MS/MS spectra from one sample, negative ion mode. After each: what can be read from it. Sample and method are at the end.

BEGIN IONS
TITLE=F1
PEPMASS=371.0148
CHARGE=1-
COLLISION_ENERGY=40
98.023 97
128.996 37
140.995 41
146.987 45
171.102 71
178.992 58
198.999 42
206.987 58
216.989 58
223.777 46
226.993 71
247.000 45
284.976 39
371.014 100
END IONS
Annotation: Unknown. The spectrum may be mixed. Elutes at 348 s.

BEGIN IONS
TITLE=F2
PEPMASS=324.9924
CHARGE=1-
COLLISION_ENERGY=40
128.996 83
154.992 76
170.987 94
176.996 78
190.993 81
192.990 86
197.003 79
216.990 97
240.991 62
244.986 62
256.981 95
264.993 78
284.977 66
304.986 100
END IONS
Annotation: Best ion formula, uncertain: C7H5F7NaO5-. This ion alone may not settle the call. Estimated probability 0.75. The spectrum may be mixed. Elutes at 348 s.
Peak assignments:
- m/z 190.993 C5HF6O-
- m/z 197.003 C4H3F6O2-
- m/z 216.990 C4H3F5NaO3-
- m/z 304.986 C7H4F6NaO5-

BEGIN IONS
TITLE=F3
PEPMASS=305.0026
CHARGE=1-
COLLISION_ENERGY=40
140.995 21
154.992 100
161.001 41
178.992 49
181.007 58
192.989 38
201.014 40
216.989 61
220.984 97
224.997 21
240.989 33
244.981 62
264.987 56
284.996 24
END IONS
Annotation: Mass differences fit C2H4O2 to 244.981. The spectrum may be mixed. Elutes at 357 s.

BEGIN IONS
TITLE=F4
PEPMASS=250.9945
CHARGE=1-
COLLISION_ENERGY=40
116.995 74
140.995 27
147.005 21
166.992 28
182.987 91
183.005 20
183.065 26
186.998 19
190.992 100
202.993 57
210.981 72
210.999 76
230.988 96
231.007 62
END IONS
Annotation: Mass differences fit HF to 230.988. Elutes at 353 s.

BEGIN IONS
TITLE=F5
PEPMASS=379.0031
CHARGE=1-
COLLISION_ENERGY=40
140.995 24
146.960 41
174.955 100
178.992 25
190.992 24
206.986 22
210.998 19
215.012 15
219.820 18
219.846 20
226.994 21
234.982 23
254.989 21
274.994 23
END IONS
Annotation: Tentative formulas, best first: C10H13N4O6P2S- 0.13. The spectrum may be mixed. Elutes at 348 s.

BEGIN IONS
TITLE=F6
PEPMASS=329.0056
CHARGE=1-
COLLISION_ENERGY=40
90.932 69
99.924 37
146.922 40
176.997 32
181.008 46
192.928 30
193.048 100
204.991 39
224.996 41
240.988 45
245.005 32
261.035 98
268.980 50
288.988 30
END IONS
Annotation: Likely metal adduct ion. Estimated probability 0.50. The spectrum may be mixed. Elutes at 349 s.

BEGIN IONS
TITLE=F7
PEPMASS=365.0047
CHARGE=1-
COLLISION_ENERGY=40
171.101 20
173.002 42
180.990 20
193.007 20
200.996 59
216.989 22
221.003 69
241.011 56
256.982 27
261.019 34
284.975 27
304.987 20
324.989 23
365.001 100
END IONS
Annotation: Likely metal adduct ion. Estimated probability 0.58. The spectrum may be mixed. Elutes at 357 s.

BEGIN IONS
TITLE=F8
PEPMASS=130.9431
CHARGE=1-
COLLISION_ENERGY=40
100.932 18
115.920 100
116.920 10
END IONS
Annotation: Likely inorganic or metal-containing ion. Estimated probability 0.80. Elutes at 358 s.

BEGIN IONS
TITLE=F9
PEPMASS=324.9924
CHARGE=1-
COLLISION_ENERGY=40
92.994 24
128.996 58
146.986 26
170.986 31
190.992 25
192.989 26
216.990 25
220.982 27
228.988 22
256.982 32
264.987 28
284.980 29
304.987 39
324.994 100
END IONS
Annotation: Likely metal adduct ion. This scan alone may not settle the call. Estimated probability 0.72. Elutes at 358 s.

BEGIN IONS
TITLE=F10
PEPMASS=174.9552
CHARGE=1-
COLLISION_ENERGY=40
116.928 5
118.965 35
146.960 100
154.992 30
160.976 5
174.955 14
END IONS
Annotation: Likely inorganic or metal-containing ion. Estimated probability 0.80. Elutes at 349 s.

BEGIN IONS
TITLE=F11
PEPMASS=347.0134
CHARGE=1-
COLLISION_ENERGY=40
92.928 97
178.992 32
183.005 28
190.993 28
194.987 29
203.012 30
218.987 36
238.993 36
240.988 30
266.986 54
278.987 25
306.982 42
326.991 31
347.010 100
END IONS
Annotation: Likely metal adduct ion. Estimated probability 0.71. The spectrum may be mixed. Elutes at 358 s.

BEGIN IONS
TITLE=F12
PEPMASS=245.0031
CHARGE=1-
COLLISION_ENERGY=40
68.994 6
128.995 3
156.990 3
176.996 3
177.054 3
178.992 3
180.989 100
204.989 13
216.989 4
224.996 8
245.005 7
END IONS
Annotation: Best ion formula, uncertain: C8H3F6O2-. This ion alone may not settle the call. Much of the strong signal is not assigned to this ion. The spectrum may be mixed. Elutes at 349 s.

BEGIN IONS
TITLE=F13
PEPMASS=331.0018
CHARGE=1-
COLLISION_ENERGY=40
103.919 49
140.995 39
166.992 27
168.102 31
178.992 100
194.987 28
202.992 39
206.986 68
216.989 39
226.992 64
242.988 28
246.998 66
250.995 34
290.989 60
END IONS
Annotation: Tentative formulas, best first: C8H11BrF3N4O2- 0.98. If C8H11BrF3N4O2-: fragments: 206.986 C4H8BrN4O-, 202.992 C5H8BrN4-. The spectrum may be mixed. Elutes at 356 s.

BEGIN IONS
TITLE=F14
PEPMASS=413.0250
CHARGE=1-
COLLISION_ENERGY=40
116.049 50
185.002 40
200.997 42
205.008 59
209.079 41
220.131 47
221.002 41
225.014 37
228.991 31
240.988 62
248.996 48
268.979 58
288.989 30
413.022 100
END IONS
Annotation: Tentative formulas, best first: C10H15N4O10P2- 0.21. The spectrum may be mixed. Elutes at 357 s.

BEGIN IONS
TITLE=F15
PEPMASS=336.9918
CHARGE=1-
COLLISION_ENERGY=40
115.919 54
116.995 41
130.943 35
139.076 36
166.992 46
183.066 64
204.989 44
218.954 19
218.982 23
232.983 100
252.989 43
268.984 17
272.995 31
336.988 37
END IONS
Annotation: Best ion formula, uncertain: C8H5F7NaO5-. This ion alone may not settle the call. Estimated probability 0.57. The spectrum may be mixed. Elutes at 346 s.
Peak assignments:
- m/z 272.995 C7H4F6NaO3-
- m/z 336.988 C8H5F7NaO5- (precursor)

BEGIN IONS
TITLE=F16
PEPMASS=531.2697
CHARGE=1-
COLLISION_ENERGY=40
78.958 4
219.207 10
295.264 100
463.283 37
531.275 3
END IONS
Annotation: Best ion formula, uncertain: C24H45NaO9P-. This ion alone may not settle the call. Estimated probability 0.61. Elutes at 354 s.
Peak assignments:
- m/z 295.264 C19H35O2-
- m/z 463.283 C23H44O7P-

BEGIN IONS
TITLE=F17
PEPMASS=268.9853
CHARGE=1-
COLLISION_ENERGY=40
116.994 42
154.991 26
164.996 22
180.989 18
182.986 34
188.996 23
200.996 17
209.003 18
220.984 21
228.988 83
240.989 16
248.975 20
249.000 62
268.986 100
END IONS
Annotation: No confident match or formula. The spectrum may be mixed. Elutes at 355 s.

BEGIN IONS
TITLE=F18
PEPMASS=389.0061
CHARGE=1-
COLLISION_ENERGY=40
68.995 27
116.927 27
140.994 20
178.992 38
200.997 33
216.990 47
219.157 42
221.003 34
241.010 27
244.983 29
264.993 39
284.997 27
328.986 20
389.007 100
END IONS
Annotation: No annotation. Elutes at 350 s.

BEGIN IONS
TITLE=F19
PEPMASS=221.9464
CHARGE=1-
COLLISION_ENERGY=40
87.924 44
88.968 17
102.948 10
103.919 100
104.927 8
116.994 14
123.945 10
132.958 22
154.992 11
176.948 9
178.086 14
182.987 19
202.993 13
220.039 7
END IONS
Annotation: Likely inorganic or metal-containing ion. Estimated probability 0.80. Elutes at 355 s.

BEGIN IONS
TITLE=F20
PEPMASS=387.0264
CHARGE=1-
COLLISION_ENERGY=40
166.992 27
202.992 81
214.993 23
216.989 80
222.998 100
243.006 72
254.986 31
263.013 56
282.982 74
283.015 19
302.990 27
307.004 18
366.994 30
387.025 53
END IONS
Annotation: Tentative formulas, best first: C15H10F3N2O5S- 0.17. The spectrum may be mixed. Elutes at 357 s.

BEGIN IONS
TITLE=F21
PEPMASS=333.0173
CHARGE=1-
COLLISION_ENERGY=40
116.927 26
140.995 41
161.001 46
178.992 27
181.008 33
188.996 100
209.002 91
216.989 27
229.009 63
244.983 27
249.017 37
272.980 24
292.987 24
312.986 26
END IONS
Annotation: Probably not a sample metabolite as such: cobalt adduct ion, CoC7H18N2O7S-. Estimated probability 0.62. Elutes at 351 s.

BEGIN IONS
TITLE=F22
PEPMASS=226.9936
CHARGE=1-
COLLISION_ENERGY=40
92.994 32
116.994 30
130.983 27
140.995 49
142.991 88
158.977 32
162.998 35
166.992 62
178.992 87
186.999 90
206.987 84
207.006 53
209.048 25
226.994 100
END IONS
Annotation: Best ion formula, uncertain: C5H2F7O2-. Estimated probability 0.73. Elutes at 352 s.
Peak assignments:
- m/z 92.994 C3F3-
- m/z 116.994 C5F3-
- m/z 142.991 C4F5-
- m/z 162.998 C4HF6-
- m/z 166.992 C3HF6O-
- m/z 178.992 C4HF6O-
- m/z 206.987 C5HF6O2-
- m/z 226.994 C5H2F7O2- (precursor)

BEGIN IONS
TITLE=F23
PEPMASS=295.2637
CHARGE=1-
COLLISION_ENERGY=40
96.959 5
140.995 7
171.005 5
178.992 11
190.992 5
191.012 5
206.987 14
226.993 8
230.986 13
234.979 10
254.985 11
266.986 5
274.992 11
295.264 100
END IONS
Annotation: Likely formula C19H36O2 ([M-H]-, ion C19H35O2-). The spectrum may be mixed. Elutes at 353 s.

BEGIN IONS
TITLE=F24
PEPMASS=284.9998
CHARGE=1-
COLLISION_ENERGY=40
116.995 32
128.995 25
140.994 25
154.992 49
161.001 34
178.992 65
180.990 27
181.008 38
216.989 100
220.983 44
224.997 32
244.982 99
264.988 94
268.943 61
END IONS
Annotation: Mass differences fit CH2O2 + H2O to 220.983. The spectrum may be mixed. Elutes at 351 s.

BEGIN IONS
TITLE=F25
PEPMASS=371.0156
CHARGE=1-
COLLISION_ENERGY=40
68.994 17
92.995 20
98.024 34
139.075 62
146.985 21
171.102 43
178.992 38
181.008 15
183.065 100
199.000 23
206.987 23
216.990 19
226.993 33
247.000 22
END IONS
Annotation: Unassigned. The spectrum may be mixed. Elutes at 347 s.

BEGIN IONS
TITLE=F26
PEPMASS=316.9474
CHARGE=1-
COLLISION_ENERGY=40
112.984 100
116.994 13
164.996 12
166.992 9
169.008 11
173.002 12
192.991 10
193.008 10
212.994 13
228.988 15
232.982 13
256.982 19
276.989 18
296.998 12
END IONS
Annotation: Probably not a sample metabolite as such: salt cluster ion, C5HO6F6Na2-. This scan alone may not settle the call. Estimated probability 0.84. The spectrum may be mixed. Elutes at 354 s.

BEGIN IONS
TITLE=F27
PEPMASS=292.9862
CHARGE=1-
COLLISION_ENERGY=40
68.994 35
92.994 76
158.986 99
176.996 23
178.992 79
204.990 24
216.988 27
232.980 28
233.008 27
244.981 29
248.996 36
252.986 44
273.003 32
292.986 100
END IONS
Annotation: Probably not a sample metabolite as such: copper adduct ion, CuC11H8N3O3-. Estimated probability 0.66. The spectrum may be mixed. Elutes at 357 s.

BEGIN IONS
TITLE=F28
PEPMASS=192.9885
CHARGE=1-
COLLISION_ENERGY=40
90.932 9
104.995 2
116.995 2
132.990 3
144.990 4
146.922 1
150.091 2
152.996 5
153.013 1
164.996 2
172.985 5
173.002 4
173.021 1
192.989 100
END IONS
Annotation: Best ion formula, uncertain: C5F7-. This ion alone may not settle the call. Elutes at 346 s.

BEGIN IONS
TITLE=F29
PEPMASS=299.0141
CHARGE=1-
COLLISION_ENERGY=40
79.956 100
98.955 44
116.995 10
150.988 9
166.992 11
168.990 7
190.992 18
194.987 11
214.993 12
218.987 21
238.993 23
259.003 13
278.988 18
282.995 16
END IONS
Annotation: Best ion formula, uncertain: C8H6F7O4-. This ion alone may not settle the call. The spectrum may be mixed. Elutes at 358 s.

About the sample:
Source: Edwardsiella tarda
MS platform: Agilent 6470A
Time: 5 h
Treatment: control (no arginine)
Strain: ATCC 15947
Material: Bacterial cells
Medium: M9 minimal medium
Sample metadata: sample source: Wild-type
Dataset: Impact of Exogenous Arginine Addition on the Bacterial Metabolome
